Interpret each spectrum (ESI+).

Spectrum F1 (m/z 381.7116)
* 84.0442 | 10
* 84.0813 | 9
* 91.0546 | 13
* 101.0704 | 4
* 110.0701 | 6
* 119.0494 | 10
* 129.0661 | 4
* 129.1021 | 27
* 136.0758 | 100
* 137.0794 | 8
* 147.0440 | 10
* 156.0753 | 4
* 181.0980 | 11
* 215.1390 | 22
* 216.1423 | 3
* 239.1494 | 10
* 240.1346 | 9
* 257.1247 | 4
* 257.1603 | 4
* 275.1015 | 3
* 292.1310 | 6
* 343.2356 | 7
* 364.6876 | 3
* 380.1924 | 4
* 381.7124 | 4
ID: Low-mass fragments fit 91.0546 C7H7+, 84.0813 C5H10N+, 84.0442 C4H6NO+. Formula: undetermined. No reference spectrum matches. RT = 38 s

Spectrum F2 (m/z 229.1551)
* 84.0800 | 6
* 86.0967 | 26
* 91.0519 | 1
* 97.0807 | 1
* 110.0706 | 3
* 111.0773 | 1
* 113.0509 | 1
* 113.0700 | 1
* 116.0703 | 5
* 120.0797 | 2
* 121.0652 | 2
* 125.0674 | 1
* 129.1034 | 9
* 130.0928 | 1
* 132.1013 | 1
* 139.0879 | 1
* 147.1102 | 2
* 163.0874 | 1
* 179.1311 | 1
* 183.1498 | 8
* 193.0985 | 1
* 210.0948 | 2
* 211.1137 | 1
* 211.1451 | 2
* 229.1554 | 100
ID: Likely formula C11H20N2O3 ([M+H]+, ion C11H21N2O3+). Class: Carboxylic acids and derivatives. Estimated probability 0.89. RT = 36 s.
Fragment ions: 84.0800 = C5H10N+; 86.0967 = C5H12N+; 116.0703 = C5H10NO2+; 121.0652 = C8H9O+; 132.1013 = C6H14NO2+; 183.1498 = C10H19N2O+; 211.1451 = C11H19N2O2+; 229.1554 = C11H21N2O3+ (precursor)

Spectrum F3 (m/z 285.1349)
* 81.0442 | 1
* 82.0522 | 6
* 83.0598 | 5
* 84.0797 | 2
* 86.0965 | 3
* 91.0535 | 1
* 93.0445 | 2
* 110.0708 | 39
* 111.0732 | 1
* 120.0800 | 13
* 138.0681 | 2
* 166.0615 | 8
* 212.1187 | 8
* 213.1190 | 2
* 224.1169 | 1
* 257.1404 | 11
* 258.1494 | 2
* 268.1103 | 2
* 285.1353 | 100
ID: Tentatively CYCLO(-HIS-PHE), O=C1NC(Cc2cnc[nH]2)C(=O)NC1Cc1ccccc1 or a related isomer (C15H16N4O2, [M+H]+). Class: Carboxylic acids and derivatives. Estimated probability 0.70. RT = 46 s.
Fragment ions: 83.0598 = C4H7N2+; 86.0965 = C5H12N+; 93.0445 = C5H5N2+; 110.0708 = C5H8N3+; 120.0800 = C8H10N+; 166.0615 = C7H8N3O2+; 212.1187 = C13H14N3+; 257.1404 = C14H17N4O+; 285.1353 = C15H17N4O2+ (precursor)
Chance of each structure: CYCLO(-HIS-PHE), O=C1NC(Cc2cnc[nH]2)C(=O)NC1Cc1ccccc1 as [M+H]+, p=0.70; Phe-his, NC(Cc1ccccc1)C(=O)NC(Cc1cnc[nH]1)C(=O)O as [M+H-H2O]+, p=0.09; none of these, p=0.21

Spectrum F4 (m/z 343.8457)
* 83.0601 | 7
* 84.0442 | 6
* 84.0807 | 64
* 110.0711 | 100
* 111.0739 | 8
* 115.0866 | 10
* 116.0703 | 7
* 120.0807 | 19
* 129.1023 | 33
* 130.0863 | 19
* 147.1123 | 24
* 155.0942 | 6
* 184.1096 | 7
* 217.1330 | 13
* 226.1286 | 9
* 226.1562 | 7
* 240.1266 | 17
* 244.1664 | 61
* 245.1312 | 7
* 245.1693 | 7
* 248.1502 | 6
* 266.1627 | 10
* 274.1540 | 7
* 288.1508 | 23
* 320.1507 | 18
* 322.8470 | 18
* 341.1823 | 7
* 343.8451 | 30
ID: Low-mass fragments fit 120.0807 C8H10N+, 116.0703 C5H10NO2+, 115.0866 C5H11N2O+, 110.0711 C5H8N3+, 84.0807 C5H10N+, 84.0442 C4H6NO+, 83.0601 C4H7N2+. Possible markers: 120.0807 (phenylalanine immonium), 110.0711 (histidine immonium), 84.0807 (lysine or pipecolate immonium). Formula: undetermined. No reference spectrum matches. RT = 35 s

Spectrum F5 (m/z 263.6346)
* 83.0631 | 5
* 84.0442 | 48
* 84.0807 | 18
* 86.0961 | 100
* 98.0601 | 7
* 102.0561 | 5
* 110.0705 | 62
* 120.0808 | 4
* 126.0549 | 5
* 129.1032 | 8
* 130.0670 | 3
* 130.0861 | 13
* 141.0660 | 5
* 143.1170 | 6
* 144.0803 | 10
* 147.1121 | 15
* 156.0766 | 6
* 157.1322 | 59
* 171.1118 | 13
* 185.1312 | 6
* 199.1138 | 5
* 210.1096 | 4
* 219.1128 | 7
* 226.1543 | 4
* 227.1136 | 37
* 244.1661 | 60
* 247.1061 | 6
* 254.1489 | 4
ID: Formula: undetermined. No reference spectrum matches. RT = 39 s

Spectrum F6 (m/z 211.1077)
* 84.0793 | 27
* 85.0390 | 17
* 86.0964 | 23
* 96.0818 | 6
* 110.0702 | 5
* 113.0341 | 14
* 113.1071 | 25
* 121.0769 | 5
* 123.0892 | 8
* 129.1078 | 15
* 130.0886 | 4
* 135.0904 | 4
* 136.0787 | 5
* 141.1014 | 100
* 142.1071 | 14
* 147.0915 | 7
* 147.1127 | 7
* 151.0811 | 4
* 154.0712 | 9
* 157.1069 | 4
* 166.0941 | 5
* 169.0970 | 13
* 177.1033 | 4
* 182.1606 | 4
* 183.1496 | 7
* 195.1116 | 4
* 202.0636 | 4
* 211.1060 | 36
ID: The ion is C10H15N2O3+. This scan alone may not settle the call. Estimated probability 0.97. RT = 41 s.
Fragment ions: 85.0390 = C3H5N2O+; 86.0964 = C5H12N+; 96.0818 = C6H10N+; 113.0341 = C4H5N2O2+; 113.1071 = C6H13N2+; 121.0769 = C7H9N2+; 141.1014 = C7H13N2O+; 147.0915 = C9H11N2+; 169.0970 = C8H13N2O2+; 211.1060 = C10H15N2O3+ (precursor)
Chance of each structure for C10H14N2O3 [M+H]+: 1-acetyl-3-(2-methylpropylidene)piperazine-2,5-dione, CC(=O)N1CC(=O)NC(=CC(C)C)C1=O, p=0.11; none of these, p=0.89

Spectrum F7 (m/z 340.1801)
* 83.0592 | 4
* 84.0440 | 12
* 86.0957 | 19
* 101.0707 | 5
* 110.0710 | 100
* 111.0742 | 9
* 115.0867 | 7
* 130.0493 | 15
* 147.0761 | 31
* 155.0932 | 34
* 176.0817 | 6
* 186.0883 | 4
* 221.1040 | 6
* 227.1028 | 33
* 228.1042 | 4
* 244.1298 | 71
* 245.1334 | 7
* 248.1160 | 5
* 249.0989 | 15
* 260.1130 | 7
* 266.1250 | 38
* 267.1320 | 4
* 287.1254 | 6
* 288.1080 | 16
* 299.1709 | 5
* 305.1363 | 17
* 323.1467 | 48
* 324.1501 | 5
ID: Low-mass fragments fit 130.0493 C5H8NO3+, 115.0867 C5H11N2O+, 110.0710 C5H8N3+, 86.0957 C5H12N+, 84.0440 C4H6NO+. Possible markers: 110.0710 (histidine immonium), 86.0957 (leucine or isoleucine immonium). Formula: undetermined. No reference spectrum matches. RT = 46 s

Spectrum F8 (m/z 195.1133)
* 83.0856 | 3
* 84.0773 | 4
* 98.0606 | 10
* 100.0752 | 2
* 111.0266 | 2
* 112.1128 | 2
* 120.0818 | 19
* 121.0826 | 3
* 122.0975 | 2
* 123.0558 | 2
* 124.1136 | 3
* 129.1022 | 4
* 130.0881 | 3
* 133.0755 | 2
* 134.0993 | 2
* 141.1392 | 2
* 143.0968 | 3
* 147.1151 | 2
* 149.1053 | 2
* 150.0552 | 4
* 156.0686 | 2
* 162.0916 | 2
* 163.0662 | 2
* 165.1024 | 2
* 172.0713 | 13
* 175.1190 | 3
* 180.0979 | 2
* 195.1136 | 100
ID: Tentative composition C10H15N2O2+. Estimated probability 0.57. RT = 55 s.
Fragment ions: 83.0856 = C6H11+; 98.0606 = C5H8NO+; 100.0752 = C5H10NO+; 112.1128 = C7H14N+; 120.0818 = C8H10N+; 122.0975 = C8H12N+; 123.0558 = C6H7N2O+; 129.1022 = C6H13N2O+; 133.0755 = C8H9N2+; 150.0552 = C8H8NO2+; 165.1024 = C9H13N2O+; 195.1136 = C10H15N2O2+ (precursor)

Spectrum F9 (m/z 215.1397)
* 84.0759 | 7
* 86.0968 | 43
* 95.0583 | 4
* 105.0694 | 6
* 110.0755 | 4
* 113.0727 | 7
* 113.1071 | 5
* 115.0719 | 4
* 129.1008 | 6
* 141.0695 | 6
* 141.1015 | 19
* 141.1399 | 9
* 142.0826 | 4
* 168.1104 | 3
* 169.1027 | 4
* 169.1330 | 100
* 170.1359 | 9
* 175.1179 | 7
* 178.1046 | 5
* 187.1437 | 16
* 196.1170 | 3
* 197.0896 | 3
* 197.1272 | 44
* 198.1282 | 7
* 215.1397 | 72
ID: Likely formula C10H18N2O3 ([M+H]+, ion C10H19N2O3+). This scan alone may not settle the call. Estimated probability 0.92. RT = 46 s.
Fragment ions: 86.0968 = C5H12N+; 105.0694 = C8H9+; 113.1071 = C6H13N2+; 141.1015 = C7H13N2O+; 169.1330 = C9H17N2O+; 187.1437 = C9H19N2O2+; 215.1397 = C10H19N2O3+ (precursor)
Chance of each structure for C10H18N2O3 [M+H]+: CC(C)CC1NC(=O)C(C(C)O)NC1=O, p=0.20; 3-butan-2-yl-6-(1-hydroxyethyl)piperazine-2,5-dione, CCC(C)C1NC(=O)C(C(C)O)NC1=O (in silico), p=0.09; CC(C)CC1NC(C(C)C(=O)O)NC1=O, p=0.03; none of these, p=0.68

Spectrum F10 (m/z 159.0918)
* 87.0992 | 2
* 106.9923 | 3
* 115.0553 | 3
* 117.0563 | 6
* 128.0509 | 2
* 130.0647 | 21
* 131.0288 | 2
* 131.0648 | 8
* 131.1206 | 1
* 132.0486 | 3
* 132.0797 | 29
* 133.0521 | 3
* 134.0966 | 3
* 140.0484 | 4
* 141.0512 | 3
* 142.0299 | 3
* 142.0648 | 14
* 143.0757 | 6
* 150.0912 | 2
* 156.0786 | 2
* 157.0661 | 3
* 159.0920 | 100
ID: The ion is C10H11N2+. This scan alone may not settle the call. RT = 54 s

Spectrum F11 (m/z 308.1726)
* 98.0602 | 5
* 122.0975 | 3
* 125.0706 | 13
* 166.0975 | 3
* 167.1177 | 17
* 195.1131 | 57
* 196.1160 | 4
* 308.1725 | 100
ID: Likely formula C14H21N5O3 ([M+H]+, ion C14H22N5O3+). Estimated probability 0.82. RT = 32 s.
Fragment ions: 98.0602 = C5H8NO+; 122.0975 = C8H12N+; 125.0706 = C6H9N2O+; 166.0975 = C8H12N3O+; 167.1177 = C9H15N2O+; 195.1131 = C10H15N2O2+; 308.1725 = C14H22N5O3+ (precursor)

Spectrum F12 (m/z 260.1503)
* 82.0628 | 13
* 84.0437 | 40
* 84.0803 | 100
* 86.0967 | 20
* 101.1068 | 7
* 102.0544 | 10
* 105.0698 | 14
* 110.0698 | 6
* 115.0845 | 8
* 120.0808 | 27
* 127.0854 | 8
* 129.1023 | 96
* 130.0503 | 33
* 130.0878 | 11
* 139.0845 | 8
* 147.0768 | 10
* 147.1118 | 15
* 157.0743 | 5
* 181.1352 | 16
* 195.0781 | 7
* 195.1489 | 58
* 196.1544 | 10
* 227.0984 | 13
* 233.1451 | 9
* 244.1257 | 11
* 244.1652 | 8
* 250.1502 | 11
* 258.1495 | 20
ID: Tentative composition C13H18N5O+. This spectrum alone may not be enough to confirm it. Estimated probability 0.75. RT = 50 s.
Fragment ions: 84.0437 = C4H6NO+; 84.0803 = C5H10N+; 86.0967 = C5H12N+; 101.1068 = C5H13N2+; 105.0698 = C8H9+; 120.0808 = C8H10N+; 129.1023 = C6H13N2O+
Chance of each structure for C13H17N5O [M+H]+: 1,N6-Hydroxy-epoxyoctenal-adenine, CCCCCC(O)c1cnc2c3[nH]cnc3ncn12, p=0.50; none of these, p=0.50

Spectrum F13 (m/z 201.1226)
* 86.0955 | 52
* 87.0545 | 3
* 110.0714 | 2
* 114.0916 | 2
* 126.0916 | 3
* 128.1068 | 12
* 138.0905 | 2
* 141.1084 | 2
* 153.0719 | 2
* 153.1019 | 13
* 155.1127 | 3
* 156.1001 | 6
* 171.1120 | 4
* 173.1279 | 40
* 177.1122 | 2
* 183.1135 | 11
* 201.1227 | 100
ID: Precursor loses CO to 173.1279, CH3NO to 156.1001. Formula: undetermined. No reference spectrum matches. RT = 40 s

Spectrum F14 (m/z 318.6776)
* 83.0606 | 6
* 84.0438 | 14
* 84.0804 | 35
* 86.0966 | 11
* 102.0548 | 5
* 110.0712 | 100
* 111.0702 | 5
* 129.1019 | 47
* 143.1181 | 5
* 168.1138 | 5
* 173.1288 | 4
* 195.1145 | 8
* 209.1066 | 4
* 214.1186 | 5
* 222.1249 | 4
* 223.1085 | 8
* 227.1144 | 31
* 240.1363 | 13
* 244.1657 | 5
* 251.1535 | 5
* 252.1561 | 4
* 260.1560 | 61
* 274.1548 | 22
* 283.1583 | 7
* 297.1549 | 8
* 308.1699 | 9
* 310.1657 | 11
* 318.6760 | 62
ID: Low-mass fragments fit 110.0712 C5H8N3+, 102.0548 C4H8NO2+, 86.0966 C5H12N+, 84.0804 C5H10N+, 84.0438 C4H6NO+, 83.0606 C4H7N2+. Possible markers: 110.0712 (histidine immonium), 84.0804 (lysine or pipecolate immonium). Formula: undetermined. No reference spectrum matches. RT = 46 s

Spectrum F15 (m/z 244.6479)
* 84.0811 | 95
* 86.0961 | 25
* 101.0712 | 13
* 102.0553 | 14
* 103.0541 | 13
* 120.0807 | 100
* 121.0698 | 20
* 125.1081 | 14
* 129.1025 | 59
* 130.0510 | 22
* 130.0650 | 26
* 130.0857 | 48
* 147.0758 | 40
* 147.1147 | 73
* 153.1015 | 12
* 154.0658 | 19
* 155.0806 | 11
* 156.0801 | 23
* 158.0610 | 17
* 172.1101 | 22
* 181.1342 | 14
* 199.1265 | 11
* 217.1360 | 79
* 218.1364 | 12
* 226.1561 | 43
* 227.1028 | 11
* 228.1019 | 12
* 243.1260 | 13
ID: Formula: undetermined. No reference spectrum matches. RT = 57 s

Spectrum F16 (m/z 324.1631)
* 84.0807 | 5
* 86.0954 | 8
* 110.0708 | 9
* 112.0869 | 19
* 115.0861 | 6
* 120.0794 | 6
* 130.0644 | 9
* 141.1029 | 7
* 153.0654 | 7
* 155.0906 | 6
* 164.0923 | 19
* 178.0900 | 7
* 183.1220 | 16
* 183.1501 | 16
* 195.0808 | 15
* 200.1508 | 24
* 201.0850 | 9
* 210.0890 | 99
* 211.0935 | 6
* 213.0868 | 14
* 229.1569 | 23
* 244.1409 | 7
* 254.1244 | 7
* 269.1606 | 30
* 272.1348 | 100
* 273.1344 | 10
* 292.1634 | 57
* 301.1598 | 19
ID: Low-mass fragments fit 141.1029 C7H13N2O+, 130.0644 C9H8N+, 115.0861 C5H11N2O+, 110.0708 C5H8N3+, 84.0807 C5H10N+. Formula: undetermined. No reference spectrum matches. RT = 47 s

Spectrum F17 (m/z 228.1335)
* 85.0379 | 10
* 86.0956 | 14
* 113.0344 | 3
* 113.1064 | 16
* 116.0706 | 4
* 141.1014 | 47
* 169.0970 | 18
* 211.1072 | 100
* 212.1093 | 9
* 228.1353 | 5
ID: Likely formula C10H17N3O3 ([M+H]+, ion C10H18N3O3+). Class: Carboxylic acids and derivatives. Estimated probability 0.90. RT = 40 s.
Fragment ions: 86.0956 = C5H12N+; 141.1014 = C7H13N2O+; 169.0970 = C8H13N2O2+; 211.1072 = C10H15N2O3+; 228.1353 = C10H18N3O3+ (precursor)
Chance of each structure for C10H17N3O3 [M+H]+: Cordycedipeptide A, CCC(C)C1NC(=O)C(CC(N)=O)NC1=O, p=0.39; CC(C)CC1NC(=O)C(CC(N)=O)NC1=O, p=0.20; none of these, p=0.41

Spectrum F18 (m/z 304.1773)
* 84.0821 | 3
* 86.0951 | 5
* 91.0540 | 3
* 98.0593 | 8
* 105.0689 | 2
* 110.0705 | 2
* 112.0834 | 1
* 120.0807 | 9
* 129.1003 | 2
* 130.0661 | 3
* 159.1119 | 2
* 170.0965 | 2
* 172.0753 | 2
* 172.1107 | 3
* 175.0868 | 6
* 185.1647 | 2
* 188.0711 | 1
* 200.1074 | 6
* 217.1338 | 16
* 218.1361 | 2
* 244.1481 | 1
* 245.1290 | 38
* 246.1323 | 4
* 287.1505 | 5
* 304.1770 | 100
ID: Likely N=C(N)NCCCC1NC(=O)C(Cc2ccccc2)NC1=O or a close isomer (C15H21N5O2, [M+H]+). Class: Carboxylic acids and derivatives. Estimated probability 0.74. RT = 47 s.
Fragment ions: 91.0540 = C7H7+; 98.0593 = C5H8NO+; 110.0705 = C5H8N3+; 120.0807 = C8H10N+; 130.0661 = C9H8N+; 170.0965 = C12H12N+; 172.0753 = C11H10NO+; 175.0868 = C10H11N2O+; 200.1074 = C13H14NO+; 217.1338 = C13H17N2O+; 245.1290 = C14H17N2O2+; 287.1505 = C15H19N4O2+; 304.1770 = C15H22N5O2+ (precursor)
Chance of each structure for C15H21N5O2 [M+H]+: N=C(N)NCCCC1NC(=O)C(Cc2ccccc2)NC1=O, p=0.74; none of these, p=0.26

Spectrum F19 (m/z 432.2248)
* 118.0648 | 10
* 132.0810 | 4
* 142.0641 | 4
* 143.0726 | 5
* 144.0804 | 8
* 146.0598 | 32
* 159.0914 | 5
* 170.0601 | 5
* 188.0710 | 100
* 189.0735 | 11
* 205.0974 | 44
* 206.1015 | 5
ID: Tentatively CC(C)CC(NC(=O)C(N)CC(N)=O)C(=O)NC(Cc1c[nH]c2ccccc12)C(=O)O or a related isomer (C21H29N5O5, [M+H]+). Class: Polypeptides. Estimated probability 0.52. RT = 53 s.
Fragment ions: 118.0648 = C8H8N+; 132.0810 = C9H10N+; 144.0804 = C10H10N+; 146.0598 = C9H8NO+; 159.0914 = C10H11N2+; 170.0601 = C11H8NO+; 188.0710 = C11H10NO2+; 205.0974 = C11H13N2O2+
Chance of each structure for C21H29N5O5 [M+H]+: CC(C)CC(NC(=O)C(N)CC(N)=O)C(=O)NC(Cc1c[nH]c2ccccc12)C(=O)O, p=0.23; CCC(C)C(NC(=O)C(N)CC(N)=O)C(=O)NC(Cc1c[nH]c2ccccc12)C(=O)O, p=0.07; none of these, p=0.70

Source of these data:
Species: Escherichia coli
Acquired on: maXis 4G
Preparation in this study: Culture supernatants from TSB overnight cultures at 37 C, solid-phase extraction (Oasis HLB, methanol elution); reverse-phase C18 UHPLC, positive-mode qTOF MS/MS (Bruker), 13 min gradient.
Extract: solid-phase extraction, methanol eluate
Medium: tryptic soy broth
Material: culture supernatant
Data set: AMG Bloom Attack
